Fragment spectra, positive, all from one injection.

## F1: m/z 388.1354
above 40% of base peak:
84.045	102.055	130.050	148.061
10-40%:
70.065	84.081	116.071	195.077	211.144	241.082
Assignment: Fragment formulas: 148.061 C5H10NO4+, 130.050 C5H8NO3+, 102.055 C4H8NO2+, 84.045 C4H6NO+. Tentative composition C15H22N3O9+. Estimated probability 0.69. tR 0.4 min.
Ranked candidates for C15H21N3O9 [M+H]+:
- O=C(O)CCC(NC(=O)C(CCC(=O)O)NC(=O)C1CCC(=O)N1)C(=O)O (in silico) 0.11
- not listed 0.89

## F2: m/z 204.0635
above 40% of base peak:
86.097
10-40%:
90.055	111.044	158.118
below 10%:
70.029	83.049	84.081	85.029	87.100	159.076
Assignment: Low-mass fragments fit 90.055 C3H8NO2+, 84.081 C5H10N+, 70.029 C3H4NO+. Formula: undetermined. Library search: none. tR 0.4 min.

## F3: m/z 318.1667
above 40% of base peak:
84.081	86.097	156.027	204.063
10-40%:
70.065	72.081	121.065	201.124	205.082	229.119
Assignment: Peaks explained: 86.097 C5H12N+, 84.081 C5H10N+, 70.065 C4H8N+. Ion C13H24N3O6+, likely [M+H]+ of C13H23N3O6; structure open. Estimated probability 0.80. tR 0.5 min.
Ranked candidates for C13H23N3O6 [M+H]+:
- Leu-Asp-Ala, CC(C)CC(N)C(=O)NC(CC(=O)O)C(=O)NC(C)C(=O)O 0.21
- Ile-Asp-Ala, CCC(C)C(N)C(=O)NC(CC(=O)O)C(=O)NC(C)C(=O)O 0.10
- Leu-Gly-Glu, CC(C)CC(N)C(=O)NCC(=O)NC(CCC(=O)O)C(=O)O 0.07
- Ile-Gly-Glu, CCC(C)C(N)C(=O)NCC(=O)NC(CCC(=O)O)C(=O)O 0.06
- Leu-Glu-Gly, CC(C)CC(N)C(=O)NC(CCC(=O)O)C(=O)NCC(=O)O 0.04
- not listed 0.52

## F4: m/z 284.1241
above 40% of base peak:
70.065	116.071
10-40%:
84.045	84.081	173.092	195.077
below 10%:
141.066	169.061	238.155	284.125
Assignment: Fragments: 173.092 C7H13N2O3+, 116.071 C5H10NO2+, 70.065 C4H8N+. Tentatively O=C1CCC(C(=O)NCC(=O)N2CCCC2C(=O)O)N1 or a related isomer (C12H17N3O5, [M+H]+). Estimated probability 0.63. tR 0.6 min.
Ranked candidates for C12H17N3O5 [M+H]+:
- O=C1CCC(C(=O)NCC(=O)N2CCCC2C(=O)O)N1 0.63
- Cyclopetide 2, O=C(O)CCC1N=C(O)C2CCCN2C(=O)CN=C1O 0.05
- not listed 0.32

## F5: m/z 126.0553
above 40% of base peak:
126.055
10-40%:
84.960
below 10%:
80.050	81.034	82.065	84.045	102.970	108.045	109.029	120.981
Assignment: Mass differences fit NH3 to 109.029, H2O to 108.045, C2H2O to 84.045, CH3NO to 81.034. Assigned ions: 109.029 C6H5O2+, 108.045 C6H6NO+, 84.045 C4H6NO+, 81.034 C5H5O+. Ion formula C6H8NO2+; adduct and structure open. tR 0.3 min.

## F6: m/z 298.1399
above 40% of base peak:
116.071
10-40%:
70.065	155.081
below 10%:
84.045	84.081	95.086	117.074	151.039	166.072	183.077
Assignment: Main product ions: 155.081 C7H11N2O2+, 116.071 C5H10NO2+, 70.065 C4H8N+. Ion C13H20N3O5+, likely [M+H]+ of C13H19N3O5; structure open. Estimated probability 0.84. tR 0.8 min.
Ranked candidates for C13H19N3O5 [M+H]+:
- CC(NC(=O)C1CCC(=O)N1)C(=O)N1CCCC1C(=O)O (in silico) 0.22
- not listed 0.78

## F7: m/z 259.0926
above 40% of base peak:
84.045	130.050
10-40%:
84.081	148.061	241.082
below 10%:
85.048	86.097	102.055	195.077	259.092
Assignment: Mass differences fit H2O to 241.082, C5H7NO3 to 130.050. Peaks explained: 148.061 C5H10NO4+, 130.050 C5H8NO3+, 84.045 C4H6NO+. Tentatively Glu-glu, NC(CCC(=O)O)C(=O)NC(CCC(=O)O)C(=O)O or a related isomer (C10H16N2O7, [M+H-H2O]+). Estimated probability 0.52. tR 0.3 min.
Ranked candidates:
- Glu-glu, NC(CCC(=O)O)C(=O)NC(CCC(=O)O)C(=O)O as [M+H-H2O]+ 0.52
- PyroGlu-Glu, O=C(O)CCC(NC(=O)C1CCC(=O)N1)C(=O)O as [M+H]+ 0.17
- .gamma.-Glutamyl-L-glutamic Acid, NC(CCC(=O)NC(CCC(=O)O)C(=O)O)C(=O)O as [M+H-H2O]+ 0.08
- not listed 0.23

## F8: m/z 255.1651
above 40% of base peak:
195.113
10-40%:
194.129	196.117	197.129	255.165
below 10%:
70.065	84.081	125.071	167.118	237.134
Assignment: Tentative composition C11H20N5O2+. The selected precursor is its M+1 isotope peak. Estimated probability 0.68. tR 0.4 min.

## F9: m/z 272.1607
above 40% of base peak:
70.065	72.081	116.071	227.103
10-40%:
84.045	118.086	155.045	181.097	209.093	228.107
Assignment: Mass differences fit C2H7N to 227.103, C3H9NO2 to 181.097. Assigned ions: 227.103 C10H15N2O4+, 116.071 C5H10NO2+, 72.081 C4H10N+, 70.065 C4H8N+. Tentative composition C12H22N3O4+. Estimated probability 0.59. tR 0.6 min.

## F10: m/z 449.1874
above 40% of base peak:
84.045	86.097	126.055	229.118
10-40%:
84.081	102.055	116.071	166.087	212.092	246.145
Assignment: Peaks explained: 246.145 C10H20N3O4+, 229.118 C10H17N2O4+, 212.092 C10H14NO4+, 126.055 C6H8NO2+, 86.097 C5H12N+, 84.045 C4H6NO+. Ion C17H29N4O10+, likely [M+H]+ of C17H28N4O10; structure open. Estimated probability 0.78. tR 0.5 min.

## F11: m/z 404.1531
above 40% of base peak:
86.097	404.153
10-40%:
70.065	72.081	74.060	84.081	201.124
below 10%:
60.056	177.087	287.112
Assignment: Tentatively CC(C)(COC1OC(CO)C(O)C(O)C1O)C(O)C(=O)NCCC(=O)O or a related isomer (C15H27NO10, [M+Na]+). Likely class: Fatty Acyls. Another ion of the same compound would help confirm this. Estimated probability 0.56. tR 0.6 min.

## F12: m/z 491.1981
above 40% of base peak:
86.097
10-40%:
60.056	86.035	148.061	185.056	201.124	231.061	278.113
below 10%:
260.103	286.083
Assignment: Peaks explained: 278.113 C13H16N3O4+, 231.061 C8H11N2O6+, 86.097 C5H12N+. Ion C19H31N4O11+, likely [M+H]+ of C19H30N4O11; structure open. Estimated probability 0.70. tR 0.7 min.
Ranked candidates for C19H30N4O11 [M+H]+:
- CC(C)CC(NC(=O)C(CC(=O)O)NC(=O)C(N)CC(=O)O)C(=O)NC(CCC(=O)O)C(=O)O (in silico) 0.14
- not listed 0.86

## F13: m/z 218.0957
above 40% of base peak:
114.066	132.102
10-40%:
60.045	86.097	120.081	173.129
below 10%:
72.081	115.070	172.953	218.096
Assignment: Ranked ion formulas (unconfirmed): C8H16N3O2S+, score 0.72. The first would be C8H15N3O2S as [M+H]+. Assuming C8H16N3O2S+: assigned ions: 132.102 C6H14NO2+, 114.066 C4H8N3O+. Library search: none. tR 0.5 min.

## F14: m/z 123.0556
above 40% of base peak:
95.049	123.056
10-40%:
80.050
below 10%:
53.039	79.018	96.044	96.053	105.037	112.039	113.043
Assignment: Mass differences fit HCN to 96.044, HNCO to 80.050. Fragment formulas: 96.044 C5H6NO+, 80.050 C5H6N+. Ion formula C6H7N2O+; adduct and structure open. tR 0.3 min.

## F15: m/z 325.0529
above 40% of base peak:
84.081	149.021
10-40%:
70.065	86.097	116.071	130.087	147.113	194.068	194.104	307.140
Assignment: Mass differences fit C6H8O6 to 149.021. Low-mass fragments fit 116.071 C5H10NO2+, 84.081 C5H10N+, 70.065 C4H8N+. Often a marker: 84.081 (lysine or pipecolate immonium), 70.065 (proline immonium); isomers are possible. Ranked ion formulas (unconfirmed): C10H17N2O6S2+, score 0.26. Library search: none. tR 0.5 min.

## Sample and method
Sample origin: Mus musculus
MS platform: Q Exactive
Material: feces
Study: Mono-Colonized GF Reporter Mice
Keywords: Germ-free, Mouse
